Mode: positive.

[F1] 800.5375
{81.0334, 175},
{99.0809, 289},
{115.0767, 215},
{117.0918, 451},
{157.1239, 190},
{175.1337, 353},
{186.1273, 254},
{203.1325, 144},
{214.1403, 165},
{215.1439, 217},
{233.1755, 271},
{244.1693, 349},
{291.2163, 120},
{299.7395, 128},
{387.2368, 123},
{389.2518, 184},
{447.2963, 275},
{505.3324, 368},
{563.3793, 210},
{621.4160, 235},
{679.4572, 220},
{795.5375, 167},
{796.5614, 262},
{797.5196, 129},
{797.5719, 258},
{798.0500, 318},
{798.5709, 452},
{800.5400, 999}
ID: Low-mass fragments fit 157.1239 C9H17O2+, 115.0767 C6H11O2+. Observed at 532 s.

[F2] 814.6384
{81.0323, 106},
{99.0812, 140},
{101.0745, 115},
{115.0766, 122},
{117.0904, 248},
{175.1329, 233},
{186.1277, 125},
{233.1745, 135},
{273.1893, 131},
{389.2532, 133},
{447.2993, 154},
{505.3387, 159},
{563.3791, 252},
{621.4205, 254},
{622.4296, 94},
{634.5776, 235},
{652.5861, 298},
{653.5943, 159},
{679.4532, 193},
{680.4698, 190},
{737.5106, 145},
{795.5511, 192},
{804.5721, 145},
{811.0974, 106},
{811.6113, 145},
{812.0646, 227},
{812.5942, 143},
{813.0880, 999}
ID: Best ion formula, uncertain: C46H88NO10+. Observed at 532 s.

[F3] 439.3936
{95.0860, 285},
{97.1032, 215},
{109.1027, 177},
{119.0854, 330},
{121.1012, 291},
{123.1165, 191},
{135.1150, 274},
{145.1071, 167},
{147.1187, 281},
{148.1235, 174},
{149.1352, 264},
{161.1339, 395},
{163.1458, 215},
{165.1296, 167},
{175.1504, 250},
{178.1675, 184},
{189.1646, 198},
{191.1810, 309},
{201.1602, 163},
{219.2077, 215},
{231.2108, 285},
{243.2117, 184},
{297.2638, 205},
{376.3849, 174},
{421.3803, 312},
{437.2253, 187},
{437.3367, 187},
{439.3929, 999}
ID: The ion is C31H51O+. Observed at 533 s.

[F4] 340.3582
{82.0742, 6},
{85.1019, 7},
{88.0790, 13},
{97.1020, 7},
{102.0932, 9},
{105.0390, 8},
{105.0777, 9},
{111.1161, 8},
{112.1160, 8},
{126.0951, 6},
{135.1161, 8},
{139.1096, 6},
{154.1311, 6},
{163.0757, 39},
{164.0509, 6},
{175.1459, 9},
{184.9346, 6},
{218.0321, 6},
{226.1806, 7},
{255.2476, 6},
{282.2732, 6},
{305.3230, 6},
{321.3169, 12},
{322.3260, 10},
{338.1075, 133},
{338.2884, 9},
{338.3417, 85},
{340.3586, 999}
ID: Best ion formula, uncertain: C22H46NO+. Observed at 533 s.

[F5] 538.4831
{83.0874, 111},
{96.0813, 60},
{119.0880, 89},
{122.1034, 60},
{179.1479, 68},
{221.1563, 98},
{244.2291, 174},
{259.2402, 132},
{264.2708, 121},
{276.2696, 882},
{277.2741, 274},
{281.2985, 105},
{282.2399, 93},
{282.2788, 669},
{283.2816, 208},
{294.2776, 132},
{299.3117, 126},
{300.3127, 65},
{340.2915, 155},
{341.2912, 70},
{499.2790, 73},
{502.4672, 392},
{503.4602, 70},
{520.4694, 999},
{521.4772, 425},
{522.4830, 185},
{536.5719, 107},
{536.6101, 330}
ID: The ion is C33H64NO4+. Observed at 533 s.

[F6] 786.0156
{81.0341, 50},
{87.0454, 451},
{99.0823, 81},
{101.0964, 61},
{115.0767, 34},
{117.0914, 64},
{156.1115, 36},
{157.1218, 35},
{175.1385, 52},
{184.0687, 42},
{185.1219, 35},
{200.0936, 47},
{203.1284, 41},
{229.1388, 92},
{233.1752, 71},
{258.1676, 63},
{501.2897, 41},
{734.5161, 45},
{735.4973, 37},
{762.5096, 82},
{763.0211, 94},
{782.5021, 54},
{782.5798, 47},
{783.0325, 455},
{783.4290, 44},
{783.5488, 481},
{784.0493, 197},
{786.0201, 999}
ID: Low-mass fragments fit 115.0767 C6H11O2+, 87.0454 C4H7O2+. Observed at 534 s.

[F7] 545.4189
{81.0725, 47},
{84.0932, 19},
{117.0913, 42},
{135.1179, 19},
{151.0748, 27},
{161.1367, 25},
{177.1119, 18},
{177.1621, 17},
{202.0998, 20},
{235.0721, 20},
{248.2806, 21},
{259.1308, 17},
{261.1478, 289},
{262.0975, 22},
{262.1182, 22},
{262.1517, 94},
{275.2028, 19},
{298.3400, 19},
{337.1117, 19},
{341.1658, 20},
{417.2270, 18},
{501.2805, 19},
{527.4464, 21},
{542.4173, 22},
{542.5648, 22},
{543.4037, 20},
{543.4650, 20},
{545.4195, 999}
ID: Best ion formula, uncertain: C34H57O5+. This scan alone may not settle the call. Observed at 534 s.

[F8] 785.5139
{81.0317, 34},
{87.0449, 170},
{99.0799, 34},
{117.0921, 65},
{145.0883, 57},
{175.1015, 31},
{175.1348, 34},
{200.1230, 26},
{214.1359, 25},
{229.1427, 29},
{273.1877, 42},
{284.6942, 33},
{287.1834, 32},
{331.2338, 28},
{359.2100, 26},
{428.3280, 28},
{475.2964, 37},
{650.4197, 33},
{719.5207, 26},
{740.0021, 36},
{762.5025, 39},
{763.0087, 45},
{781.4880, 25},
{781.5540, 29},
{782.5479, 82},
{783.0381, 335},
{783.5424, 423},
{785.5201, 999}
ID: Low-mass fragments fit 117.0921 C6H13O2+, 87.0449 C4H7O2+. Observed at 535 s.

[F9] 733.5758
{99.0830, 56},
{108.0884, 51},
{117.0900, 55},
{121.1023, 56} C9H13+,
{123.1160, 46},
{133.1008, 75} C10H13+,
{135.1175, 60} C10H15+,
{149.1309, 89},
{195.1415, 51},
{203.1786, 48},
{215.1793, 52} C16H23+,
{221.1566, 54},
{247.1702, 51} C16H23O2+,
{275.2024, 54} C18H27O2+,
{321.2572, 48} C24H33+,
{339.2682, 91} C24H35O+,
{341.2822, 53},
{357.2805, 999} C24H37O2+,
{358.2835, 229},
{359.2959, 263} C24H39O2+,
{360.3021, 52},
{375.2899, 71} C24H39O3+,
{414.3015, 57},
{447.2967, 50},
{715.5654, 157} C48H75O4+ loss of H2O,
{716.5703, 90},
{730.5001, 64},
{731.5104, 67}
ID: Likely formula C48H76O5 ([M+H]+, ion C48H77O5+). Likely class: Steroids and steroid derivatives. This scan alone may not settle the call. Confidence 0.71. Observed at 535 s.
Possible structures for C48H76O5 [M+H]+ (probability): CCC=CCC=CCC=CCC=CCC=CCCCCCCCC(=O)OC1CCC2(C)C(CCC3C2CC(O)C2(C)C(C(C)CCC(=O)O)CCC32)C1 (0.11); not listed (0.89)

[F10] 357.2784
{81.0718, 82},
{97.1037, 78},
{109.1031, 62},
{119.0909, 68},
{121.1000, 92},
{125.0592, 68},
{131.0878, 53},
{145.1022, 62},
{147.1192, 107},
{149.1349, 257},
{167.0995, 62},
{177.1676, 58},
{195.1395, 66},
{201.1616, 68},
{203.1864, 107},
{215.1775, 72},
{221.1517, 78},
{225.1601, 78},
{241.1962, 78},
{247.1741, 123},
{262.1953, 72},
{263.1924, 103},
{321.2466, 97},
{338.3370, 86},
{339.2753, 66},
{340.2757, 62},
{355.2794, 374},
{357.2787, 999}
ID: The ion is C24H37O2+. This scan alone may not settle the call. Observed at 536 s.

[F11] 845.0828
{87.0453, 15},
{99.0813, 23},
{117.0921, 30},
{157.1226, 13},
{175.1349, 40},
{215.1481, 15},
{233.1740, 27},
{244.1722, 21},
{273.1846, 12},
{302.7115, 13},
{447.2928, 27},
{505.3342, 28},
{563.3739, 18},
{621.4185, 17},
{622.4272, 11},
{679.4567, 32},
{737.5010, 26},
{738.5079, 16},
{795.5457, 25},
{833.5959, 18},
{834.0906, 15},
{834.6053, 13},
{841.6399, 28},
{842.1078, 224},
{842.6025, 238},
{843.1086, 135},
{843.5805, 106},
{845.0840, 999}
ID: Low-mass fragments fit 117.0921 C6H13O2+, 87.0453 C4H7O2+. Observed at 536 s.

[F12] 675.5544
{121.1012, 44} C9H13+,
{135.1167, 33},
{149.1328, 33},
{161.1353, 34},
{163.1496, 62} C12H19+,
{175.1483, 35},
{177.1280, 39},
{181.1219, 37},
{215.1794, 82} C16H23+,
{247.1727, 34},
{247.2418, 74} C18H31+,
{261.1830, 43},
{265.2559, 72} C18H33O+,
{275.2036, 54} C18H27O2+,
{283.2632, 305} C18H35O2+,
{284.2670, 135},
{299.2595, 48} C18H35O3+,
{339.2730, 125},
{340.2672, 33},
{357.2796, 999} C24H37O2+,
{358.2827, 242},
{359.2876, 51},
{365.1343, 69},
{375.2923, 117} C24H39O3+,
{376.3016, 33},
{673.4789, 76}
ID: Likely formula C42H74O6 ([M+H]+, ion C42H75O6+). Likely class: Steroids and steroid derivatives. Confidence 0.86. Observed at 536 s.
Possible structures for C42H74O6 [M+H]+ (probability): CCCCCCC(O)CCCCCCCCCCC(=O)OC1CCC2(C)C(CCC3C2CC(O)C2(C)C(C(C)CCC(=O)O)CCC32)C1 (in silico) (0.08); CCCCCCC(O)CCCCCCCCCCC(=O)OC1CCC2(C)C(C1)CC(O)C1C2CCC2(C)C(C(C)CCC(=O)O)CCC12 (in silico) (0.06); not listed (0.86)

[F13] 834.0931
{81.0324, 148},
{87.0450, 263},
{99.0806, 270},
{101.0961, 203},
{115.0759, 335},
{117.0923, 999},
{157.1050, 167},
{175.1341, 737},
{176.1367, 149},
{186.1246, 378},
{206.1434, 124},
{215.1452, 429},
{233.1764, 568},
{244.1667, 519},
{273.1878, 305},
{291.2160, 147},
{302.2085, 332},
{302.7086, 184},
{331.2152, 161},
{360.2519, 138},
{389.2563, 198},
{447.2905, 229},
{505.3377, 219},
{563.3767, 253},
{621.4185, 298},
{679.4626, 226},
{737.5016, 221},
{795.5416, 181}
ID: Low-mass fragments fit 117.0923 C6H13O2+, 87.0450 C4H7O2+. Observed at 537 s.

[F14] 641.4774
{93.0718, 74},
{95.0869, 188} C7H11+,
{133.0682, 169},
{135.1168, 154} C10H15+,
{141.1300, 110},
{145.0652, 143} C10H9O+,
{147.0819, 308} C10H11O+,
{147.1189, 88},
{155.1435, 138} C10H19O+,
{157.0650, 93} C11H9O+,
{175.0764, 88} C11H11O2+,
{225.1309, 81},
{253.2532, 100} C17H33O+,
{263.2398, 96} C18H31O+,
{281.2483, 241} C18H33O2+,
{283.2642, 85} C18H35O2+,
{297.2228, 130} C21H29O+,
{299.2578, 892} C18H35O3+,
{300.2620, 210},
{307.2099, 181},
{325.2169, 999} C22H29O2+,
{326.2185, 379},
{327.2196, 106},
{411.3674, 120},
{623.4672, 143} C40H63O5+ loss of H2O,
{639.4976, 92},
{639.5201, 92},
{641.4784, 121} C40H65O6+ precursor
ID: Best ion formula, uncertain: C40H65O6+. Confidence 0.82. Observed at 537 s.

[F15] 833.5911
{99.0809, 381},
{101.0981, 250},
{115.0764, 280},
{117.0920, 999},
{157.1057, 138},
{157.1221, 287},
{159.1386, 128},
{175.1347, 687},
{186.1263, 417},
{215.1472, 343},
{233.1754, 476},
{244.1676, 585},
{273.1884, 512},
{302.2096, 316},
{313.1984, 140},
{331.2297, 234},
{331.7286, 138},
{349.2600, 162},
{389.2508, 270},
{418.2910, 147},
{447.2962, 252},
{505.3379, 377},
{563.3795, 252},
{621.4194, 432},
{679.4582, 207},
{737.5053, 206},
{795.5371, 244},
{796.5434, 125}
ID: Low-mass fragments fit 115.0764 C6H11O2+. Observed at 538 s.

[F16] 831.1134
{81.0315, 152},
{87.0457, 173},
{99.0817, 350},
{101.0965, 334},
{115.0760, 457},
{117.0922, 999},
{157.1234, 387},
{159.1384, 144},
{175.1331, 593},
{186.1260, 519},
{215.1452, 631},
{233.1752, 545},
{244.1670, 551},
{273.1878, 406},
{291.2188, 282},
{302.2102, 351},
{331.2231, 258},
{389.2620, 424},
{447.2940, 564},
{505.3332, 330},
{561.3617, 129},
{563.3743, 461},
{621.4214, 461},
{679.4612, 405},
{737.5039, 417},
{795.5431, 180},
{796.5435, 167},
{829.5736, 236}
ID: Low-mass fragments fit 117.0922 C6H13O2+, 99.0817 C6H11O+. Observed at 539 s.

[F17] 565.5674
{81.0337, 38},
{117.0919, 56} C6H13O2+,
{186.1247, 38},
{244.1629, 33},
{280.2384, 32},
{281.2945, 166},
{282.2801, 848} C18H36NO+,
{283.2833, 203},
{299.3070, 173} C18H39N2O+,
{300.3107, 38},
{302.2081, 51},
{309.3240, 153},
{310.3122, 999} C20H40NO+,
{311.3150, 193},
{327.3397, 125} C20H43N2O+,
{447.2917, 31},
{562.4146, 38},
{563.3831, 63},
{563.4348, 56},
{565.5696, 793} C36H73N2O2+ precursor
ID: Likely N-[2-(hexadecanoylamino)ethyl]octadecanamide, CCCCCCCCCCCCCCCCCC(=O)NCCNC(=O)CCCCCCCCCCCCCCC or a close isomer (C36H72N2O2, [M+H]+). Likely class: Fatty Acyls. This scan alone may not settle the call. Confidence 0.71. Observed at 539 s.
Possible structures for C36H72N2O2 [M+H]+ (probability): N-[2-(hexadecanoylamino)ethyl]octadecanamide, CCCCCCCCCCCCCCCCCC(=O)NCCNC(=O)CCCCCCCCCCCCCCC (0.71); not listed (0.29)

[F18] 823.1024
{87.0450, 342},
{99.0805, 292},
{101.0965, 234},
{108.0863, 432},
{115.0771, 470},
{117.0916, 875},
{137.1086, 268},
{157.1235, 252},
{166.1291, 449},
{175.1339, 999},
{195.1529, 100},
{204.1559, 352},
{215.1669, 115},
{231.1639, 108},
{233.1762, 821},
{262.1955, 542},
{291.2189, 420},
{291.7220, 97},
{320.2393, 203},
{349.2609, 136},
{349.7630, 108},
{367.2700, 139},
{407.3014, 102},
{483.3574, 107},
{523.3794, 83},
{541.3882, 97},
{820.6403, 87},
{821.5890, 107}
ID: Low-mass fragments fit 157.1235 C9H17O2+, 137.1086 C8H13N2+, 87.0450 C4H7O2+. Observed at 540 s.

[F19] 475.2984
{175.0136, 44},
{197.1263, 37},
{251.0480, 557} C12H12O4P+,
{252.0514, 197},
{307.1097, 572} C16H20O4P+,
{308.1138, 92},
{363.1721, 999} C20H28O4P+,
{364.1775, 215},
{367.1861, 34},
{380.2973, 37},
{419.2351, 653} C24H36O4P+ loss of C4H8,
{420.2413, 157},
{421.2466, 36},
{472.3242, 31},
{473.3064, 127},
{473.3530, 91},
{475.2952, 372} C28H44O4P+ precursor
ID: Likely formula C28H43O4P ([M+H]+, ion C28H44O4P+). Likely class: Organic phosphoric acids and derivatives. Confidence 0.87. Observed at 541 s.
Possible structures for C28H43O4P [M+H]+ (probability): bis(2,4-ditert-butylphenyl) hydrogen phosphate, CC(C)(C)c1ccc(OP(=O)(O)Oc2ccc(C(C)(C)C)cc2C(C)(C)C)c(C(C)(C)C)c1 (0.30); bis(2,6-ditert-butylphenyl) hydrogen phosphate, CC(C)(C)c1cccc(C(C)(C)C)c1OP(=O)(O)Oc1c(C(C)(C)C)cccc1C(C)(C)C (0.07); CC(C)(C)CC(C)(C)c1ccc(OP(=O)(O)Oc2ccc(C(C)(C)CC(C)(C)C)cc2)cc1 (0.04); bis(3,5-ditert-butylphenyl) hydrogen phosphate, CC(C)(C)c1cc(OP(=O)(O)Oc2cc(C(C)(C)C)cc(C(C)(C)C)c2)cc(C(C)(C)C)c1 (0.03); not listed (0.56)

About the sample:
Mass spectrometer: maXis
Run type: blank
Study: Danone fermentation study
